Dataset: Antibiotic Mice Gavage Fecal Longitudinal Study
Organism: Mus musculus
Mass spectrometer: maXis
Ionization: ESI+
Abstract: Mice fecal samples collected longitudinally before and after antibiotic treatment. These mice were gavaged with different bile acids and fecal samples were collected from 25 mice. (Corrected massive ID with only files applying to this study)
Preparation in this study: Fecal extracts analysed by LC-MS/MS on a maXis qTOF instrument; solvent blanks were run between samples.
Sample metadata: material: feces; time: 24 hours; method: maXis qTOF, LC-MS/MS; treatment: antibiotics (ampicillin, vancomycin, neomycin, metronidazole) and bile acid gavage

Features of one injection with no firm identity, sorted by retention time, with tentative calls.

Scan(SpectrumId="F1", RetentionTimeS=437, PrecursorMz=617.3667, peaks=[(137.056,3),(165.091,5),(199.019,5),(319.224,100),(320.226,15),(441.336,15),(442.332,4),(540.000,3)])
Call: Best ion formula, uncertain: C33H54NaO9+. A better scan would help confirm this.
Assigned peaks: 319.224 = C18H32NaO3+; 165.091 = C10H13O2+

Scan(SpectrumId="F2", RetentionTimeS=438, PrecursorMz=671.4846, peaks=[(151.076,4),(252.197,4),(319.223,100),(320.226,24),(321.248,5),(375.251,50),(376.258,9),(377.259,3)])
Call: Best ion formula, uncertain: C39H68NaO7+.
Assigned peaks: 319.223 = C18H32NaO3+

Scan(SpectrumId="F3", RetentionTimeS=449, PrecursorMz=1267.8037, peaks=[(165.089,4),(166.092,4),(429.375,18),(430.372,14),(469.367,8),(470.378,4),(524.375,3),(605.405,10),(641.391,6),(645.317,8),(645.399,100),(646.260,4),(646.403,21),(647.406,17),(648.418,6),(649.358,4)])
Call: Best ion formula, uncertain: C70H116NaO18+. Some main peaks are unassigned, so the spectrum may be mixed.

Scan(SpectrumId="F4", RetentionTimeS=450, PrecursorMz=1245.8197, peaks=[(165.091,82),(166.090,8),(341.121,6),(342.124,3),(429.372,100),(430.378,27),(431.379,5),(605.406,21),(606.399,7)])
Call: Best ion formula, uncertain: C70H117O18+.
Assigned peaks: 429.372 = C29H49O2+; 341.121 = C16H21O8+; 165.091 = C10H13O2+

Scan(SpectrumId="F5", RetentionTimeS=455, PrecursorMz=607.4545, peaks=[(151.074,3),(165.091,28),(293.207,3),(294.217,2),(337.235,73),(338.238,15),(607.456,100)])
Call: Best ion formula, uncertain: C34H64NaO7+.
Assigned peaks: 607.456 = C34H64NaO7+ (precursor); 293.207 = C16H30NaO3+; 165.091 = C10H13O2+

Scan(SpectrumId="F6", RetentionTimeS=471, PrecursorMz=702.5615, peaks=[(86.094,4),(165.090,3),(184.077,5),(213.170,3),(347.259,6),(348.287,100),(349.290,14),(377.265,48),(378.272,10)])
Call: Best ion formula, uncertain: C43H76NO6+. A better scan would help confirm this.
Assigned peaks: 347.259 = C22H35O3+

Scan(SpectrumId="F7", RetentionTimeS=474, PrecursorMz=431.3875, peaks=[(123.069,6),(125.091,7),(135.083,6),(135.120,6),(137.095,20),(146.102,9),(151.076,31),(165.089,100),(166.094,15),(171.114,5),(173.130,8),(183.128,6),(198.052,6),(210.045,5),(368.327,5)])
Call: Composition C29H51O2+; not identified further. A better scan would help confirm this. Some main peaks are unassigned, so the spectrum may be mixed.

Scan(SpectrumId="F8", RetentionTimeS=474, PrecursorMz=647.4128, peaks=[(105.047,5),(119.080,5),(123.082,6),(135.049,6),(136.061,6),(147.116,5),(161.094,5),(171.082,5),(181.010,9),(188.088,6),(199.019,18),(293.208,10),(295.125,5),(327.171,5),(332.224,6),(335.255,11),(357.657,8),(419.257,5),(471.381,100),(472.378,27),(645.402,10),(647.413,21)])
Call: Best ion formula, uncertain: C35H60NaO9+.
Assigned peaks: 647.413 = C35H60NaO9+ (precursor); 335.255 = C19H36NaO3+; 293.208 = C16H30NaO3+; 181.010 = C6H6NaO5+; 161.094 = C9H14NaO+; 147.116 = C11H15+

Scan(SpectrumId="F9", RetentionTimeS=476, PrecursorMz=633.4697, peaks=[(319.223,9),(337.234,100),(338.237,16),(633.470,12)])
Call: Likely formula C36H66O7 ([M+Na]+, ion C36H66NaO7+).
Assigned peaks: 633.470 = C36H66NaO7+ (precursor); 337.234 = C18H34NaO4+; 319.223 = C18H32NaO3+
Possible structures for C36H66O7 [M+Na]+ (probability): CCCCCC=CCC(O)C(O)CCCCCCCC(=O)OC(CCCCCCCC(=O)O)C(O)CC=CCCCCC (in silico) 6%; CCCCCC=CCC(O)C(O)CCCCCCCC(=O)OC(CC=CCCCCC)C(O)CCCCCCCC(=O)O (in silico) 3%; CCCCCCC(O)CC=CCCCCCCC(O)C(=O)OC(CCCCCCC=CCC(O)CCCCCC)C(=O)O (in silico) 3%; none of these 88%

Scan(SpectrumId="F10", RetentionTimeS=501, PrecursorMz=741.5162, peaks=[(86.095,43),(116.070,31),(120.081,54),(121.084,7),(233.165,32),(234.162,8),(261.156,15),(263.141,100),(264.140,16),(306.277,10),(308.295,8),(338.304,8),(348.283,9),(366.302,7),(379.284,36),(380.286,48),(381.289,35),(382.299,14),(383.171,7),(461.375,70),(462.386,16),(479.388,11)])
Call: Likely formula C42H68N4O7 ([M+H]+, ion C42H69N4O7+).
Assigned peaks: 479.388 = C33H51O2+; 462.386 = C31H48N3+; 383.171 = C20H23N4O4+; 382.299 = C25H38N2O+•; 381.289 = C25H37N2O+; 308.295 = C20H38NO+; 263.141 = C17H17N3+•; 261.156 = C10H21N4O4+; 233.165 = C14H21N2O+; 120.081 = C8H10N+; 116.070 = C5H10NO2+

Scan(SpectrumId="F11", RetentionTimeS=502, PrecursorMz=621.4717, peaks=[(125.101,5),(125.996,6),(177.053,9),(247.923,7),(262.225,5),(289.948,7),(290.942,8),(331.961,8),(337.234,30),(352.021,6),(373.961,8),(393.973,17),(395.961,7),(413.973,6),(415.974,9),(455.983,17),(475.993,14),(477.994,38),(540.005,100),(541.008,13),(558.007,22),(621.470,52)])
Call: Best ion formula, uncertain: C35H66NaO7+. A better scan would help confirm this. Some main peaks are unassigned, so the spectrum may be mixed.

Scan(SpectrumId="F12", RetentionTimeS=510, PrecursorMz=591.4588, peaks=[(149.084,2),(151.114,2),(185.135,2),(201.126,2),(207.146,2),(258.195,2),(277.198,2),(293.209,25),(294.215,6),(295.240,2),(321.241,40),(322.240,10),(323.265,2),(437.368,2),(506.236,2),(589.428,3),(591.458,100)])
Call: Best ion formula, uncertain: C34H64NaO6+. A better scan would help confirm this.

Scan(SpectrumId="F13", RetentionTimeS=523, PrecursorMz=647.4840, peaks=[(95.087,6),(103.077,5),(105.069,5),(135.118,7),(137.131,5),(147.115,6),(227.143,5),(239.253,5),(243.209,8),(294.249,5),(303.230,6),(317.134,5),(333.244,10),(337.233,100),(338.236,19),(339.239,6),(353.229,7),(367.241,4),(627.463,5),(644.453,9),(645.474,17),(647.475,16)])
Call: Likely formula C37H68O7 ([M+Na]+, ion C37H68NaO7+). Another ion of the same compound would help confirm this.
Assigned peaks: 353.229 = C18H34NaO5+; 337.233 = C18H34NaO4+; 333.244 = C21H33O3+; 227.143 = C16H19O+; 135.118 = C10H15+

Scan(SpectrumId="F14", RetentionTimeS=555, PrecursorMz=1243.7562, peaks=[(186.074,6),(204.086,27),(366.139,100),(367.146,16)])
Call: Best ion formula, uncertain: C60H111N2O24+. A better scan would help confirm this.
Assigned peaks: 367.146 = C29H19+; 366.139 = C14H24NO10+; 204.086 = C8H14NO5+
Possible structures for C60H110N2O24 [M+H]+ (probability): GA1 t18:0/16:1, CCCCCCCCCC=CCCCCC(=O)NC(COC1OC(CO)C(OC2OC(CO)C(OC3OC(CO)C(O)C(OC4OC(CO)C(O)C(O)C4O)C3NC(C)=O)C(O)C2O)C(O)C1O)C(O)C(O)CCCCCCCCCCCCCC 11%; Gb4Cer t18:0/16:1, CCCCCCC=CCCCCCCCC(=O)NC(COC1OC(CO)C(OC2OC(CO)C(OC3OC(CO)C(O)C(OC4OC(CO)C(O)C(O)C4NC(C)=O)C3O)C(O)C2O)C(O)C1O)C(O)C(O)CCCCCCCCCCCCCC 7%; iGb4Cer t18:0/16:1, CCCCCCC=CCCCCCCCC(=O)NC(COC1OC(CO)C(OC2OC(CO)C(O)C(OC3OC(CO)C(O)C(OC4OC(CO)C(O)C(O)C4NC(C)=O)C3O)C2O)C(O)C1O)C(O)C(O)CCCCCCCCCCCCCC 3%; none of these 79%

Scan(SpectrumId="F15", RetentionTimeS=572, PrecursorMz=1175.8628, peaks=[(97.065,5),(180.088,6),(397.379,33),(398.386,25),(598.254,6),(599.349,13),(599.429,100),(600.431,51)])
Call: Best ion formula, uncertain: C70H120NaO12+. Some main peaks are unassigned, so the spectrum may be mixed.

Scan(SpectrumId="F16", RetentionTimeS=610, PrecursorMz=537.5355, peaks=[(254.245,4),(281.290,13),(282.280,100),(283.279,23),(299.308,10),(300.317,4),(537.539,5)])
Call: Likely formula C34H68N2O2 ([M+H]+, ion C34H69N2O2+). A better scan would help confirm this.
Assigned peaks: 537.539 = C34H69N2O2+ (precursor); 282.280 = C18H36NO+
Possible structures for C34H68N2O2 [M+H]+ (probability): N-[2-(hexadecanoylamino)ethyl]hexadecanamide, CCCCCCCCCCCCCCCC(=O)NCCNC(=O)CCCCCCCCCCCCCCC 45%; none of these 55%

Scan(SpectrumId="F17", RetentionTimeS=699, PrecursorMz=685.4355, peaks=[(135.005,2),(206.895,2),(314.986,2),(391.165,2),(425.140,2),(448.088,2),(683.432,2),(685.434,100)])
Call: Best ion formula, uncertain: C42H63NaO4P+. Another ion of the same compound would help confirm this.

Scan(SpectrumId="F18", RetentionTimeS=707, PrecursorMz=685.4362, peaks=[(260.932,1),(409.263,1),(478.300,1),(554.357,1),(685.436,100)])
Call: Tentatively Tris(2,4-di-tert-butylphenyl)phosphate, CC(C)(C)c1ccc(OP(=O)(Oc2ccc(C(C)(C)C)cc2C(C)(C)C)Oc2ccc(C(C)(C)C)cc2C(C)(C)C)c(C(C)(C)C)c1 (C42H63O4P, [M+Na]+). Another ion of the same compound would help confirm this.

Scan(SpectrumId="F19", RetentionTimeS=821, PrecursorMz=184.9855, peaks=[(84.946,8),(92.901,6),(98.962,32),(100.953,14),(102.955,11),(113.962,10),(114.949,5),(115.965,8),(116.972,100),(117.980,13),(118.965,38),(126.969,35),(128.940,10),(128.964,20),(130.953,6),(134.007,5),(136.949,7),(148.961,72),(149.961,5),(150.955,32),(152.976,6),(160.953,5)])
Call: Likely inorganic or metal-containing ion.
